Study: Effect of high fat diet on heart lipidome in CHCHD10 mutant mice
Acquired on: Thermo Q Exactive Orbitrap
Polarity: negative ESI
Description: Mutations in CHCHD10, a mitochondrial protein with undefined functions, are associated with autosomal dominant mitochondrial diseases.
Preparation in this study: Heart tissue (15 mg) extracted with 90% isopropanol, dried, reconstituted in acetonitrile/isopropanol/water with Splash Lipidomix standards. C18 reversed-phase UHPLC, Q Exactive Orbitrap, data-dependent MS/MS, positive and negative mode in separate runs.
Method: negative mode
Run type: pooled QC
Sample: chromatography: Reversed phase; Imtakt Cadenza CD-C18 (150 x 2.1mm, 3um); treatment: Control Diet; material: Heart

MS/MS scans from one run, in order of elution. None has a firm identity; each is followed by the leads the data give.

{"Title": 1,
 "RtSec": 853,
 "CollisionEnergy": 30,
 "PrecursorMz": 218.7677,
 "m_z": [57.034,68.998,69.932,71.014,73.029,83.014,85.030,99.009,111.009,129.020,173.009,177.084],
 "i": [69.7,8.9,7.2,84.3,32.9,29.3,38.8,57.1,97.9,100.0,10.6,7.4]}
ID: Formula: undetermined. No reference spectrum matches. The spectrum may be mixed.

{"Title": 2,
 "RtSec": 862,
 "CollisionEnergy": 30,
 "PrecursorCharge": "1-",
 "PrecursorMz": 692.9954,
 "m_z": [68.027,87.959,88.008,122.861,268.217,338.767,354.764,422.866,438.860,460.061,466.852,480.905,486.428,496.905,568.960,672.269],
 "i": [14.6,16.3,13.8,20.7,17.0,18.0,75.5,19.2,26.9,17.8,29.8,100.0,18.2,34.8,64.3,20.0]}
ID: Likely inorganic or metal-containing ion.

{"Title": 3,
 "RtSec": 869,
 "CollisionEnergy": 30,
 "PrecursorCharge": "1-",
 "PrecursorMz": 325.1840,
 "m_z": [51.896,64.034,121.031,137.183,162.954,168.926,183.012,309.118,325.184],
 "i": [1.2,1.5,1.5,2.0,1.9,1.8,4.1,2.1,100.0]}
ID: Tentative composition C18H29O3S-.

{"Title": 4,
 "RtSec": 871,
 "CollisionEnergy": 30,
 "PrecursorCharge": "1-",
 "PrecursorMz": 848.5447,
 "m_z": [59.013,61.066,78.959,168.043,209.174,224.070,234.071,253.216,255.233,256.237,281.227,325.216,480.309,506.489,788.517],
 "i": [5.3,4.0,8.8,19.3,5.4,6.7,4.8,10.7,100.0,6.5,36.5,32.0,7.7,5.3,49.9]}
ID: A weak lead: PC 38:7, C46H78NO8P, [M+HCOO]-.
Peak formulas, by exact mass: 59.013 = C2H3O2-; 61.066 = C3H9O-; 78.959 = O3P-; 168.043 = C4H11NO4P-; 255.233 = C16H31O2-; 281.227 = C21H29-; 325.216 = C22H29O2-; 480.309 = C23H47NO7P-

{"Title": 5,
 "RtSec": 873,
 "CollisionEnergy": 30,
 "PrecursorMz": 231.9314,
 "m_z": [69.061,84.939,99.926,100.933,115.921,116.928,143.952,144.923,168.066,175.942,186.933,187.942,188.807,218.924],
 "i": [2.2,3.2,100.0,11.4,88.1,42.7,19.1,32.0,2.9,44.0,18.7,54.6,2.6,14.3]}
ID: Likely inorganic or metal-containing ion.

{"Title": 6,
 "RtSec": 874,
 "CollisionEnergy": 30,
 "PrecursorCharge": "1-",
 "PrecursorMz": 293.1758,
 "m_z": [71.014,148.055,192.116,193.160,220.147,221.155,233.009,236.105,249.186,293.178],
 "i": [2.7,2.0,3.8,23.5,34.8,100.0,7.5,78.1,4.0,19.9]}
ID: Likely CC(C)(C)C1=CC(O)(CCC(=O)O)C=C(C(C)(C)C)C1=O or a close isomer (C17H26O4, [M-H]-). Class: Prenol lipids.
Peak formulas, by exact mass: 193.160 = C13H21O-; 220.147 = C14H20O2-•; 221.155 = C14H21O2- (loss of C3H4O2); 236.105 = C13H16O4-•; 293.178 = precursor
Candidates for C17H26O4 [M-H]-, with the chance of each: 0.44 CC(C)(C)C1=CC(O)(CCC(=O)O)C=C(C(C)(C)C)C1=O; 0.56 none of these

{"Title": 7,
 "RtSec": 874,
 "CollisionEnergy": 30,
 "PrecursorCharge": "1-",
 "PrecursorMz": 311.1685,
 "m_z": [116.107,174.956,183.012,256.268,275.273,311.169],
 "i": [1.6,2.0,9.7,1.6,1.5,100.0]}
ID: Tentative composition C17H27O3S-.
Peak formulas, by exact mass: 183.012 = C8H7O3S-; 311.169 = precursor
Candidates for C17H28O3S [M-H]-, with the chance of each: 0.30 C11-LAS, CCCCCCC(CCCC)c1ccc(S(=O)(=O)O)cc1; 0.05 4-undecan-3-ylbenzenesulfonic acid, CCCCCCCCC(CC)c1ccc(S(=O)(=O)O)cc1; 0.03 4-undecylbenzenesulfonic acid, CCCCCCCCCCCc1ccc(S(=O)(=O)O)cc1; 0.62 none of these

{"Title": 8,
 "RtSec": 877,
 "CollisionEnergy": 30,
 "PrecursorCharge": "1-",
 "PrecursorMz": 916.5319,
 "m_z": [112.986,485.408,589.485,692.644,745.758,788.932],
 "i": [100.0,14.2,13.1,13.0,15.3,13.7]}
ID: Tentative composition C48H80NNaO12P-. This ion alone may not settle the call.
Peak formulas, by exact mass: 112.986 = C2H2NaO4-; 589.485 = C37H65O5-

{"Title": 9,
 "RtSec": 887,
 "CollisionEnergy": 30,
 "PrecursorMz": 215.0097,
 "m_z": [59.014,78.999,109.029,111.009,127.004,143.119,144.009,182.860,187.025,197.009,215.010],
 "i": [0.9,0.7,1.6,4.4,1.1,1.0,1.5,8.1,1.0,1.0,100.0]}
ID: Tentative composition C10H3N2O4-.

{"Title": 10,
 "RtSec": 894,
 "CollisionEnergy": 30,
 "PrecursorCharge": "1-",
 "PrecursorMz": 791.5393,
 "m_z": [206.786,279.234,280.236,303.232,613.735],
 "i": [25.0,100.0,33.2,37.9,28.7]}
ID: Tentative composition C45H77NO8P-. What was isolated is the M+1 isotope of that ion.

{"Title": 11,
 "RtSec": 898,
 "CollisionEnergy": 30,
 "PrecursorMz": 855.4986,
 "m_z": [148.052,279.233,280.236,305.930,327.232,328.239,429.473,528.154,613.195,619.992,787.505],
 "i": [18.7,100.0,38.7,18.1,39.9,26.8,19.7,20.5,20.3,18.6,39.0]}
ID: Tentative composition C43H77NaO13P-. This ion alone may not settle the call.

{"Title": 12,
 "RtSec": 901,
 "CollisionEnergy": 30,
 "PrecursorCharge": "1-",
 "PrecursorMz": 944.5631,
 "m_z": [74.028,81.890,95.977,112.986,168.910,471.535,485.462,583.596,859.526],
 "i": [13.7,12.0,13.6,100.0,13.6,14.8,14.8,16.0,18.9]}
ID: Tentative composition C50H84NNaO12P-. This ion alone may not settle the call.
Peak formulas, by exact mass: 112.986 = C2H2NaO4-

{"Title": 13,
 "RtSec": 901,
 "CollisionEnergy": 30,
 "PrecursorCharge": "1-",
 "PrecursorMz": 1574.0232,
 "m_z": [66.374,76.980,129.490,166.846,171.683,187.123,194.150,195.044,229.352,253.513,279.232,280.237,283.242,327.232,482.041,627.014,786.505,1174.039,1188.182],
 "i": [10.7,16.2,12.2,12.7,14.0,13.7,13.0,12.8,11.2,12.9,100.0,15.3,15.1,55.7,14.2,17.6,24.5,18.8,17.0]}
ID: [2M-H]- of PE 40:8, C45H74NO8P. This ion alone may not settle the call.
Peak formulas, by exact mass: 195.044 = C13H7O2-; 279.232 = C18H31O2-; 283.242 = C21H31-; 327.232 = C22H31O2-; 482.041 = C19H18NO10P2-

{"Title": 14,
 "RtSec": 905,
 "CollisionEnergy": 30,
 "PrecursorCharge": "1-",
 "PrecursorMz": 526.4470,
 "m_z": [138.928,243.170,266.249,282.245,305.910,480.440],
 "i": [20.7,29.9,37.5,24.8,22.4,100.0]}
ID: Tentative composition C31H60NO5-.

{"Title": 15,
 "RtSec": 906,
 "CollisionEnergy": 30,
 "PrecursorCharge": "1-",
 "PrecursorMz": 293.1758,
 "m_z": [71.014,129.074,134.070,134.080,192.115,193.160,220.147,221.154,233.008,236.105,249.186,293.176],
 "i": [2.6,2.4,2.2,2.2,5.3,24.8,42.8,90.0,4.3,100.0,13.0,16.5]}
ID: Likely CC(C)(C)C1=CC(O)(CCC(=O)O)C=C(C(C)(C)C)C1=O or a close isomer (C17H26O4, [M-H]-). Class: Prenol lipids.
Peak formulas, by exact mass: 193.160 = C13H21O-; 220.147 = C14H20O2-•; 221.154 = C14H21O2- (loss of C3H4O2); 236.105 = C13H16O4-•; 249.186 = C16H25O2- (loss of CO2); 293.176 = precursor
Candidates for C17H26O4 [M-H]-, with the chance of each: 0.44 CC(C)(C)C1=CC(O)(CCC(=O)O)C=C(C(C)(C)C)C1=O; 0.56 none of these

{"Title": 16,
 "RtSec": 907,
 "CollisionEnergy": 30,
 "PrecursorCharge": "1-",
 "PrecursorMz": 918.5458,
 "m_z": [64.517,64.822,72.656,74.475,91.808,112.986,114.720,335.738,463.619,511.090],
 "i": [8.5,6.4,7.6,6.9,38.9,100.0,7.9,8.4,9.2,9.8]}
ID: Composition C48H82NNaO12P-; not identified further. This ion alone may not settle the call.
Peak formulas, by exact mass: 112.986 = C2H2NaO4-

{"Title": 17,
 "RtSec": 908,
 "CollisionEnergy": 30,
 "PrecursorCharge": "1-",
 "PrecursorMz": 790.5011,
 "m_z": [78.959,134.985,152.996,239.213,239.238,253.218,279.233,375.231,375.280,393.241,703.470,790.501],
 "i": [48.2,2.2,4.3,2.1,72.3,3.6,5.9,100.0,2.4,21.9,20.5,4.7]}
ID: A weak lead: PS O-38:7, C44H74NO9P, [M-H]-.
Peak formulas, by exact mass: 78.959 = O3P-; 152.996 = C3H6O5P-; 239.238 = C16H31O-; 279.233 = C18H31O2-; 375.231 = C19H36O5P-; 393.241 = C19H38O6P-; 703.470 = C41H68O7P- (loss of C3H5NO2); 790.501 = precursor

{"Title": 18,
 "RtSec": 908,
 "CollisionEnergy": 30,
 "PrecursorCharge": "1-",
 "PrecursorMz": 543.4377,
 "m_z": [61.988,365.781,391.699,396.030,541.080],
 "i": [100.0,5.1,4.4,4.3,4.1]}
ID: Tentative formulas, best first: C30H59N2O6-, score 0.26. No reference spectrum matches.

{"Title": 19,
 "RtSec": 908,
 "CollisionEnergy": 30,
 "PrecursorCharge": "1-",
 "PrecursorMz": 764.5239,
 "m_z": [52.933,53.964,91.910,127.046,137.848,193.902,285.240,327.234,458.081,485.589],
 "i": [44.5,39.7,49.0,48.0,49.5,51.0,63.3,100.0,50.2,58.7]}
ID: Tentative composition C43H75NO8P-. This ion alone may not settle the call. Much of the strong signal is not assigned to this ion.

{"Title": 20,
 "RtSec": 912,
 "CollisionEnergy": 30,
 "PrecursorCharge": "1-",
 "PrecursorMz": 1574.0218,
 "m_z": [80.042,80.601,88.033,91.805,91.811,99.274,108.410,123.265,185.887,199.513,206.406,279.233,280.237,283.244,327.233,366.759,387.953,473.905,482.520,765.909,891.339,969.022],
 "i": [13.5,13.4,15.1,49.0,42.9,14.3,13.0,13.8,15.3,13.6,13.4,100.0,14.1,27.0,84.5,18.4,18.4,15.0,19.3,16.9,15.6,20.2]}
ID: Composition C90H147N2O16P2-; not identified further. This ion alone may not settle the call. Much of the strong signal is not assigned to this ion.

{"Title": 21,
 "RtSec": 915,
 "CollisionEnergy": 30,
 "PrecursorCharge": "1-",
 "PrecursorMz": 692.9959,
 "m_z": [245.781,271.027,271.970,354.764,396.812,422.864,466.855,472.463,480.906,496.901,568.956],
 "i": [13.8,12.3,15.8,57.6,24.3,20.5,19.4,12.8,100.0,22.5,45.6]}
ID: Likely inorganic or metal-containing ion.

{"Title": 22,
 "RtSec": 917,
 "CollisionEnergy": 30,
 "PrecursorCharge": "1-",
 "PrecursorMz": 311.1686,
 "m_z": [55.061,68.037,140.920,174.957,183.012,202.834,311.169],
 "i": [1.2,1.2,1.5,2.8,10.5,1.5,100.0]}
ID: Tentatively C11-LAS, CCCCCCC(CCCC)c1ccc(S(=O)(=O)O)cc1 or a related isomer (C17H28O3S, [M-H]-).
Peak formulas, by exact mass: 183.012 = C8H7O3S-; 311.169 = precursor
Candidates for C17H28O3S [M-H]-, with the chance of each: 0.23 C11-LAS, CCCCCCC(CCCC)c1ccc(S(=O)(=O)O)cc1; 0.13 4-undecan-3-ylbenzenesulfonic acid, CCCCCCCCC(CC)c1ccc(S(=O)(=O)O)cc1; 0.07 4-undecylbenzenesulfonic acid, CCCCCCCCCCCc1ccc(S(=O)(=O)O)cc1; 0.57 none of these
